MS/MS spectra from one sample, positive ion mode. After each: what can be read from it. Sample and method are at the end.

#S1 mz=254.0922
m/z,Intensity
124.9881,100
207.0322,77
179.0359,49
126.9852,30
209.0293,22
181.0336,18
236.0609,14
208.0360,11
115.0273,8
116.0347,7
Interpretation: The ion is C13H17ClNO2+. This scan alone may not settle the call. Much of the strong signal is not assigned to this ion. RT = 5.2 min

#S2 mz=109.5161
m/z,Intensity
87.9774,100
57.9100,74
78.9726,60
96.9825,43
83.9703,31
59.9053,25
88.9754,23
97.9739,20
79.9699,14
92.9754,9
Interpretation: Likely inorganic or metal-containing ion. RT = 9.1 min

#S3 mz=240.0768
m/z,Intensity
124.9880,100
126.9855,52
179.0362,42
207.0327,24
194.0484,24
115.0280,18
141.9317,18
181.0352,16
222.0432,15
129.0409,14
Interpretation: The ion is C12H15ClNO2+. This scan alone may not settle the call. Much of the strong signal is not assigned to this ion. RT = 5.3 min

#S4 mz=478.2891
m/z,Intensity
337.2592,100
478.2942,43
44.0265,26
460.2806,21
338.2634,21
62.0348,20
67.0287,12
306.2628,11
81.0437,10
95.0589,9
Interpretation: The ion is C23H45NO7P+. This scan alone may not settle the call. RT = 8.3 min

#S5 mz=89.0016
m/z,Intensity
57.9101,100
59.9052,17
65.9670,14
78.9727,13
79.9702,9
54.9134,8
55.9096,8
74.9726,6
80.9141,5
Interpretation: Likely inorganic or metal-containing ion. RT = 8.1 min

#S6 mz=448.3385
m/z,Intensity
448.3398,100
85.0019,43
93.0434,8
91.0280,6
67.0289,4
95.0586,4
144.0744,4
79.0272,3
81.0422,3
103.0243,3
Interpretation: The ion is C27H46NO4+. This scan alone may not settle the call. RT = 8.0 min

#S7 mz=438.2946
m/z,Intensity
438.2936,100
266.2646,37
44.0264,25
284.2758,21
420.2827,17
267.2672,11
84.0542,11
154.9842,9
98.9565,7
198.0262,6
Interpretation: The ion is C21H45NO6P+. This scan alone may not settle the call. RT = 8.8 min

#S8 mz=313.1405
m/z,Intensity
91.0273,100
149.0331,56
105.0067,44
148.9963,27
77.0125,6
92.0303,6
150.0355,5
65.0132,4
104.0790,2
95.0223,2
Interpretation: The ion is C19H21O4+. This scan alone may not settle the call. Much of the strong signal is not assigned to this ion. RT = 8.6 min

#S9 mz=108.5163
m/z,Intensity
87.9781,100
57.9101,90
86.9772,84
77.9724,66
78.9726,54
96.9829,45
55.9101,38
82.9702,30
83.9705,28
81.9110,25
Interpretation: Likely inorganic or metal-containing ion. RT = 5.6 min

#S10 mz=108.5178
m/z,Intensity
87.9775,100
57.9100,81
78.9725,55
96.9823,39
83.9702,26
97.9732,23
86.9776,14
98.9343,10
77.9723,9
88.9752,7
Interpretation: Likely inorganic or metal-containing ion. RT = 7.8 min

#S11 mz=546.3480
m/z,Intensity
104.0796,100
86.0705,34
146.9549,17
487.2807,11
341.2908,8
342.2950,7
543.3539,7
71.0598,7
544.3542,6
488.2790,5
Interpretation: The ion is C26H54NNaO7P+. This scan alone may not settle the call. RT = 9.5 min

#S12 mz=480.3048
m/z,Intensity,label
339.2745,100,
480.3081,39,precursor
62.0347,25,
340.2788,22,
462.2952,22,C23H45NO6P+
44.0265,15,
216.0399,11,
308.2772,10,
419.2481,8,
69.0442,6,
Interpretation: Ion C23H47NO7P+, likely [M+H]+ of C23H46NO7P; structure open. Class: Glycerophospholipids. This scan alone may not settle the call. RT = 8.8 min

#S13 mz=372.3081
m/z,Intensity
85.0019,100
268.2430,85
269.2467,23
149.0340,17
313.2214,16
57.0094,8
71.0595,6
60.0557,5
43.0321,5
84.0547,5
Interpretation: Not annotated. RT = 7.7 min

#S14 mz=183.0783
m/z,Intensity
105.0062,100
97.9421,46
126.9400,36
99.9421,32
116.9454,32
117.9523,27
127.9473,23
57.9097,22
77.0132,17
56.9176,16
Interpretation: Best ion formula, uncertain: C13H11O+. This scan alone may not settle the call. Much of the strong signal is not assigned to this ion. RT = 7.2 min

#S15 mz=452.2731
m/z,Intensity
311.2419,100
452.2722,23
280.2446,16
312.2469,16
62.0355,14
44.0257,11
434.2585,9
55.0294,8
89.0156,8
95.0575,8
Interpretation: The ion is C21H43NO7P+. This scan alone may not settle the call. RT = 8.1 min

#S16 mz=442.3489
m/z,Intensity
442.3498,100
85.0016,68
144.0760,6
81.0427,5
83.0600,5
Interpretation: The ion is C25H48NO5+. This scan alone may not settle the call. RT = 7.9 min

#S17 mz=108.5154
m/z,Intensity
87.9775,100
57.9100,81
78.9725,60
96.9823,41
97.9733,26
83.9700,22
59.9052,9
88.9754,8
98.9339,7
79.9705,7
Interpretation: Likely inorganic or metal-containing ion. RT = 9.2 min

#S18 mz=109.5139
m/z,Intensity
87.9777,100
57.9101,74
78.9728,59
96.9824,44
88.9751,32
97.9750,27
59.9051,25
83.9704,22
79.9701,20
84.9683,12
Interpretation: Likely inorganic or metal-containing ion. RT = 7.8 min

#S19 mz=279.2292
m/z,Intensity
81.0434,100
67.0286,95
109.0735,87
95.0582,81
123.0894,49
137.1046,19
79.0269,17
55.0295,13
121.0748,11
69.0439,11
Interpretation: Best ion formula, uncertain: C18H31O2+. This scan alone may not settle the call. Much of the strong signal is not assigned to this ion. RT = 9.6 min

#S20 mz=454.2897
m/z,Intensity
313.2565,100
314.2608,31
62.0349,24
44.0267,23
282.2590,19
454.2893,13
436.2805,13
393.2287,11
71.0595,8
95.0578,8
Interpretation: The ion is C21H45NO7P+. This scan alone may not settle the call. RT = 8.7 min

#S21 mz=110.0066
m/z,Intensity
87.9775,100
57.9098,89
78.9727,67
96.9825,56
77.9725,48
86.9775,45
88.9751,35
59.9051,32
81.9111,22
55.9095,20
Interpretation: Likely inorganic or metal-containing ion. RT = 6.2 min

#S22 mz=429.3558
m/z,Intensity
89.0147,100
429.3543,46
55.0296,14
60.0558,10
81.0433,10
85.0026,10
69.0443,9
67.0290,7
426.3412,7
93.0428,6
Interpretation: Unassigned. RT = 8.0 min

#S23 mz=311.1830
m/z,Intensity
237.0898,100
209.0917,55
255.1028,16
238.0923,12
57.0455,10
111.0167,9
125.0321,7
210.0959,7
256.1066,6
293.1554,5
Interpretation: Best ion formula, uncertain: C17H27O5+. This scan alone may not settle the call. Much of the strong signal is not assigned to this ion. RT = 7.1 min

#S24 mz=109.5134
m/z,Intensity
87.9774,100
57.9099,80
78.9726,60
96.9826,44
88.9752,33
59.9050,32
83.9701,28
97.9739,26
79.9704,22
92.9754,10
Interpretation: Likely inorganic or metal-containing ion. RT = 9.6 min

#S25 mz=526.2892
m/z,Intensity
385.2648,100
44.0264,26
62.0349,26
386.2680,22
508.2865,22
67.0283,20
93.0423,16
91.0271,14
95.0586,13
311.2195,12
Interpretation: No confident match or formula. RT = 8.3 min

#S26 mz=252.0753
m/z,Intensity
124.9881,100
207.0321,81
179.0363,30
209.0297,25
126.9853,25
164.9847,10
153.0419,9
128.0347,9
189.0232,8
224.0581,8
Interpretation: Best ion formula, uncertain: C13H15ClNO2+. This scan alone may not settle the call. Much of the strong signal is not assigned to this ion. RT = 5.8 min

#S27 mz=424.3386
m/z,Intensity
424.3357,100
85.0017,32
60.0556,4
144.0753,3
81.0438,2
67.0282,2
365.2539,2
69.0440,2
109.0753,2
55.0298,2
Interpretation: Not annotated. RT = 8.0 min

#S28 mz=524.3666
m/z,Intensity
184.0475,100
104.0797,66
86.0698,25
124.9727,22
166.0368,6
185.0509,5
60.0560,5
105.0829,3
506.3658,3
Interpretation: The ion is C26H55NO7P+. This scan alone may not settle the call. Much of the strong signal is not assigned to this ion. RT = 9.5 min

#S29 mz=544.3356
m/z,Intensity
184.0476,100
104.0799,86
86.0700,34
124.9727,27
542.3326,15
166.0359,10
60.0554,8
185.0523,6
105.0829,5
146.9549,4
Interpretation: The ion is C28H51NO7P+. This scan alone may not settle the call. Much of the strong signal is not assigned to this ion. RT = 8.4 min

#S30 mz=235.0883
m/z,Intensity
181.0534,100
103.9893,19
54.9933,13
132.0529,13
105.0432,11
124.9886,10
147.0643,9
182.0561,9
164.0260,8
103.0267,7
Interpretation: The ion is C12H15N2OS+. This scan alone may not settle the call. RT = 6.0 min

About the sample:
Species: Mus musculus
MS platform: impact II
Sample: material: brown adipose tissue; method: reversed-phase C18, positive mode, Impact II QTOF
Title: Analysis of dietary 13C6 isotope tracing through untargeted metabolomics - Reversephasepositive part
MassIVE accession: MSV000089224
